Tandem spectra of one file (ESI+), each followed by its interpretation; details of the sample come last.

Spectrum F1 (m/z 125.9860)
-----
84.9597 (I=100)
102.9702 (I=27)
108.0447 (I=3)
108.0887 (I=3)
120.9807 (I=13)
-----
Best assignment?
Probably not a sample metabolite as such: calcium adduct ion, CaC3H4NO2+. Retention 1.1 min.

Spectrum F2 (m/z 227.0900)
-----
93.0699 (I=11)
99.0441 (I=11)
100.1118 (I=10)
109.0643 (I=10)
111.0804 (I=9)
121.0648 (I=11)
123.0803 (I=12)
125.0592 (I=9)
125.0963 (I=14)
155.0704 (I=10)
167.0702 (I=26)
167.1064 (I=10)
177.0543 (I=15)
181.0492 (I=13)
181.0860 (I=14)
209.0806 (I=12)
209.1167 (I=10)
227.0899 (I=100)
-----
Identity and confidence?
Ion formula probably C11H15O5+. A better scan would help confirm this. Retention 1.4 min.
Peak assignments: m/z 93.0699 C7H9+; m/z 99.0441 C5H7O2+; m/z 109.0643 C7H9O+; m/z 111.0804 C7H11O+; m/z 121.0648 C8H9O+; m/z 125.0592 C7H9O2+; m/z 155.0704 C8H11O3+ (C3H4O2 lost); m/z 167.0702 C9H11O3+ (C2H4O2 lost); m/z 177.0543 C10H9O3+ (CH6O2 lost); m/z 181.0492 C9H9O4+ (C2H6O lost); m/z 181.0860 C10H13O3+ (CH2O2 lost); m/z 209.0806 C11H13O4+ (H2O lost); m/z 227.0899 precursor

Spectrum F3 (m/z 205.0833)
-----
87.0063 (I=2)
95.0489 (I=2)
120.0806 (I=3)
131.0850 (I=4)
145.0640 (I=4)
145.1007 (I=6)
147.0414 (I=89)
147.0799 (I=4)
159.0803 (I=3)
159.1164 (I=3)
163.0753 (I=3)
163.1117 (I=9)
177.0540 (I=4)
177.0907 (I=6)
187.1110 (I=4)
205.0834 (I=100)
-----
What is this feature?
Ion formula probably C10H14NaO3+. Retention 1.3 min.
Peak assignments: m/z 131.0850 C10H11+ (H3NaO3 lost); m/z 145.0640 C10H9O+ (H5NaO2 lost); m/z 147.0414 C7H8NaO2+ (C3H6O lost); m/z 147.0799 C10H11O+ (H3NaO2 lost); m/z 205.0834 precursor
Ranked candidates for C10H14O3 [M+Na]+: 2,2,6-trimethyl-7,7a-dihydro-3aH-1,3-benzodioxol-4-one, CC1=CC(=O)C2OC(C)(C)OC2C1 (9%); 2,2-dimethyl-4,4a,8,8a-tetrahydro-1,3-benzodioxin-5-one, CC1(C)OCC2C(=O)C=CCC2O1 (7%); 5-[(4S)-2,2-dimethyl-1,3-dioxolan-4-yl]penta-2,4-dienal, CC1(C)OCC(C=CC=CC=O)O1 (6%); 2,2,3a-trimethyl-4,7a-dihydro-1,3-benzodioxol-5-one, CC1(C)OC2C=CC(=O)CC2(C)O1 (4%); 2,2,7a-trimethyl-3a,4-dihydro-1,3-benzodioxol-5-one, CC1(C)OC2CC(=O)C=CC2(C)O1 (3%); something else (71%)

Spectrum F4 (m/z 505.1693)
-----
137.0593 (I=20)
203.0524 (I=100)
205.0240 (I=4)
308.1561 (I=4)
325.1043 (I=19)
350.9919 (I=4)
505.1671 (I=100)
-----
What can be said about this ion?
Tentatively Hovetrichoside A, COc1cc(C(CO)C(OC2OC(CO)C(O)C(O)C2O)c2ccc(O)c(OC)c2)ccc1O or a related isomer (C23H30O11, [M+Na]+). Class: Stilbenes. Retention 1.9 min.
Peak assignments: m/z 137.0593 C8H9O2+; m/z 203.0524 C6H12NaO6+; m/z 325.1043 C17H18NaO5+; m/z 505.1671 precursor
Ranked candidates for C23H30O11 [M+Na]+: Hovetrichoside A, COc1cc(C(CO)C(OC2OC(CO)C(O)C(O)C2O)c2ccc(O)c(OC)c2)ccc1O (60%); something else (40%)

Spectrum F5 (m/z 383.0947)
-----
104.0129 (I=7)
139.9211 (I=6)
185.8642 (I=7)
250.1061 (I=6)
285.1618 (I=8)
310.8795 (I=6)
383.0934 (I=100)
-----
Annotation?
Ion formula probably C15H20NaO10+. A better scan would help confirm this. Retention 1.6 min.

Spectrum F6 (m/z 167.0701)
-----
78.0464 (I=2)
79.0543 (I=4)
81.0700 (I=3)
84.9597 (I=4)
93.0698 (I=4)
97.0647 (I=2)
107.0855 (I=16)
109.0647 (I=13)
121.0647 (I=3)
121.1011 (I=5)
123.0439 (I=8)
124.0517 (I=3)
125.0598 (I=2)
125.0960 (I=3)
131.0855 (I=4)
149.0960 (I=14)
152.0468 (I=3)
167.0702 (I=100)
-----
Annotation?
Likely formula C9H10O3 ([M+H]+, ion C9H11O3+). Retention 2.0 min.
Peak assignments: m/z 78.0464 C6H6+•; m/z 79.0543 C6H7+ (C3H4O3 lost); m/z 81.0700 C6H9+ (C3H2O3 lost); m/z 93.0698 C7H9+ (C2H2O3 lost); m/z 97.0647 C6H9O+ (C3H2O2 lost); m/z 109.0647 C7H9O+ (C2H2O2 lost); m/z 121.0647 C8H9O+ (CH2O2 lost); m/z 123.0439 C7H7O2+ (C2H4O lost); m/z 124.0517 C7H8O2+•; m/z 125.0598 C7H9O2+ (C2H2O lost); m/z 152.0468 C8H8O3+•; m/z 167.0702 precursor

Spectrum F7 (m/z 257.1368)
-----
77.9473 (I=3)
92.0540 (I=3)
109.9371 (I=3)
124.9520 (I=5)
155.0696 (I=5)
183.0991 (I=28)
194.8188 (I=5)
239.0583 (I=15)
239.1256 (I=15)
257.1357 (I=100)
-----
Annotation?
Likely formula C11H22O5 ([M+Na]+, ion C11H22NaO5+). A better scan would help confirm this. Retention 1.5 min.
Peak assignments: m/z 155.0696 C8H11O3+; m/z 183.0991 C8H16NaO3+ (C3H6O2 lost); m/z 239.1256 C11H20NaO4+ (H2O lost); m/z 257.1357 precursor

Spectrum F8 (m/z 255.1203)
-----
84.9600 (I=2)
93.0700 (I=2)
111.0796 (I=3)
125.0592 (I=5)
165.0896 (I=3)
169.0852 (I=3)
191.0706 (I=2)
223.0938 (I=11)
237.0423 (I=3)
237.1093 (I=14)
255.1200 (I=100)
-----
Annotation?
Ion formula probably C11H20NaO5+. Retention 1.2 min.
Peak assignments: m/z 93.0700 C7H9+; m/z 111.0796 C7H11O+; m/z 125.0592 C7H9O2+; m/z 169.0852 C9H13O3+ (C2H7NaO2 lost); m/z 223.0938 C10H16NaO4+ (CH4O lost); m/z 237.1093 C11H18NaO4+ (H2O lost); m/z 255.1200 precursor

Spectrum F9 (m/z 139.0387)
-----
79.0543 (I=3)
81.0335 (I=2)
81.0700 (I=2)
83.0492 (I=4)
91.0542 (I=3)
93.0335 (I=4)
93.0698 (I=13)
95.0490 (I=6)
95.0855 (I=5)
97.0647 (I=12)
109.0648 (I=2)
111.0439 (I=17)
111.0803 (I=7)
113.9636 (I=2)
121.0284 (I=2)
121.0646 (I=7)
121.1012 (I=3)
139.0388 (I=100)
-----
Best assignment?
Composition C7H7O3+; not identified further. Retention 1.5 min.

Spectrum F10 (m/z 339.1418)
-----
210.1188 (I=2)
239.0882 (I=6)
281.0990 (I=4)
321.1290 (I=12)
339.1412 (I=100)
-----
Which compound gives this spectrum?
Ion formula probably C15H24NaO7+. Retention 1.9 min.
Peak assignments: m/z 239.0882 C10H16NaO5+; m/z 281.0990 C12H18NaO6+ (C3H6O lost); m/z 321.1290 C15H22NaO6+ (H2O lost); m/z 339.1412 precursor

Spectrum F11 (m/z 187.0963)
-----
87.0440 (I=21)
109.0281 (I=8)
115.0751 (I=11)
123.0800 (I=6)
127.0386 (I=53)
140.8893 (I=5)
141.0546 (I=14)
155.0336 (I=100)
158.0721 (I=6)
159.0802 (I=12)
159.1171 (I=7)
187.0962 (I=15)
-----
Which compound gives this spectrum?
Ion formula probably C9H15O4+. Retention 1.5 min.

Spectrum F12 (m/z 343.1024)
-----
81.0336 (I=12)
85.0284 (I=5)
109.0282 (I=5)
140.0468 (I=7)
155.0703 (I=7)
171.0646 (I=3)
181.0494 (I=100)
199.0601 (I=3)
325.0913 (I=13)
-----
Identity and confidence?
Tentatively COc1cc(C(=O)OCC2OC(O)C(O)C(O)C2O)cc(OC)c1O or a related isomer (C15H20O10, [M+H-H2O]+). Retention 1.6 min.
Peak assignments: m/z 81.0336 C5H5O+; m/z 85.0284 C4H5O2+; m/z 109.0282 C6H5O2+; m/z 155.0703 C8H11O3+; m/z 181.0494 C9H9O4+; m/z 325.0913 C15H17O8+ (H2O lost)
Ranked candidates for C15H20O10 [M+H-H2O]+: COc1cc(C(=O)OCC2OC(O)C(O)C(O)C2O)cc(OC)c1O (59%); Benzoic acid + 1O, 2MeO, O-Hex, COc1cc(C(=O)OC2OC(CO)C(O)C(O)C2O)cc(OC)c1O (5%); something else (36%)

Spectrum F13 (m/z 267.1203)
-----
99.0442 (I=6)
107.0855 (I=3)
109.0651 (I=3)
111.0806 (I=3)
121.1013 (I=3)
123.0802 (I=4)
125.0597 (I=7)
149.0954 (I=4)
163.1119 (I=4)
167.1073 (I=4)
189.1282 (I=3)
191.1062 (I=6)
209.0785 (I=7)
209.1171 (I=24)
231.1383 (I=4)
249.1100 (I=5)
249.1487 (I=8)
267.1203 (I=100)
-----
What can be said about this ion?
Likely formula C12H20O5 ([M+Na]+, ion C12H20NaO5+). Retention 1.9 min.
Peak assignments: m/z 99.0442 C5H7O2+; m/z 107.0855 C8H11+; m/z 109.0651 C7H9O+; m/z 111.0806 C7H11O+; m/z 125.0597 C7H9O2+; m/z 149.0954 C10H13O+; m/z 163.1119 C11H15O+; m/z 167.1073 C10H15O2+; m/z 191.1062 C12H15O2+ (H5NaO3 lost); m/z 209.0785 C9H14NaO4+ (C3H6O lost); m/z 209.1171 C12H17O3+ (H3NaO2 lost); m/z 249.1100 C12H18NaO4+ (H2O lost); m/z 267.1203 precursor

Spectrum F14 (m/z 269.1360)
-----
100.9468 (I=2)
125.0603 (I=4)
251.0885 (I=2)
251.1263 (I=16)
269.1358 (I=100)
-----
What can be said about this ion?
Ion formula probably C12H22NaO5+. A better scan would help confirm this. Retention 1.7 min.
Peak assignments: m/z 125.0603 C7H9O2+; m/z 251.1263 C12H20NaO4+ (H2O lost); m/z 269.1358 precursor

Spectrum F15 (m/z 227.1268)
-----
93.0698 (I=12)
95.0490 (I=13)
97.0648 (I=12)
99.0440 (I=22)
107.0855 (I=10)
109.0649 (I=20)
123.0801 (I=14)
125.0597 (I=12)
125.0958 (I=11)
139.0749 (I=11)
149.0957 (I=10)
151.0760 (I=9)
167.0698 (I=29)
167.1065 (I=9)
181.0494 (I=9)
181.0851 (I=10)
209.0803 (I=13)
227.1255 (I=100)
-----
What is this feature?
Mass differences fit C2H6O to 181.0851, C2H4O2 to 167.1065. Ranked ion formulas (unconfirmed): C12H19O4+ 0.80. If C12H19O4+: main product ions: 181.0851 C10H13O3+, 167.1065 C10H15O2+, 167.0698 C9H11O3+, 151.0760 C9H11O2+, 149.0957 C10H13O+, 139.0749 C8H11O2+, 125.0597 C7H9O2+, 109.0649 C7H9O+, 107.0855 C8H11+, 99.0440 C5H7O2+, 97.0648 C6H9O+, 95.0490 C6H7O+, 93.0698 C7H9+. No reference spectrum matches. Retention 1.6 min.

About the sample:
Species named by the depositors: Homo sapiens
Mass spectrometer: Q Exactive
Extract: ethanol
Setting: house
Material: surface swab
Title: Homechem LCMS data
Accession: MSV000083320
